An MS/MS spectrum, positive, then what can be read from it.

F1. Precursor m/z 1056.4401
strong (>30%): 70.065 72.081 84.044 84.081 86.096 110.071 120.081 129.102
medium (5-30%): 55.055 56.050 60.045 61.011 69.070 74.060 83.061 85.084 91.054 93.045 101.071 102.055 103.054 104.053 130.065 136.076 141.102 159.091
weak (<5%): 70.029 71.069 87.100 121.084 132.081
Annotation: Likely Lypressin, NCCCCC(NC(=O)C1CCCN1C(=O)C1CSSCC(N)C(O)=NC(Cc2ccc(O)cc2)C(O)=NC(Cc2ccccc2)C(O)=NC(CCC(N)=O)C(O)=NC(CC(N)=O)C(O)=N1)C(=O)NCC(N)=O or a close isomer (C46H65N13O12S2, [M+H]+). Estimated probability 0.77. Observed at 5.1 min.
Annotated peaks: 55.055 C4H7+; 56.050 C3H6N+; 60.045 C2H6NO+; 61.011 C2H5S+; 69.070 C5H9+; 70.029 C3H4NO+; 70.065 C4H8N+; 72.081 C4H10N+; 74.060 C3H8NO+; 83.061 C4H7N2+; 84.044 C4H6NO+; 84.081 C5H10N+; 86.096 C5H12N+; 91.054 C7H7+; 93.045 C5H5N2+; 101.071 C4H9N2O+; 102.055 C4H8NO2+; 103.054 C8H7+; 104.053 C4H10NS+; 110.071 C5H8N3+; 130.065 C9H8N+; 132.081 C9H10N+; 141.102 C7H13N2O+; 159.091 C10H11N2+
Structure candidates for C46H65N13O12S2 [M+H]+, most likely first: Lypressin, NCCCCC(NC(=O)C1CCCN1C(=O)C1CSSCC(N)C(O)=NC(Cc2ccc(O)cc2)C(O)=NC(Cc2ccccc2)C(O)=NC(CCC(N)=O)C(O)=NC(CC(N)=O)C(O)=N1)C(=O)NCC(N)=O: 0.77; not listed: 0.23

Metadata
Sample origin: Mus musculus
Mass spectrometer: Q Exactive
Method: Q Exactive
Material: feces
Strain: C57BL/6J
Dataset: Hyperglycemic Gut Antibiotic Resilience
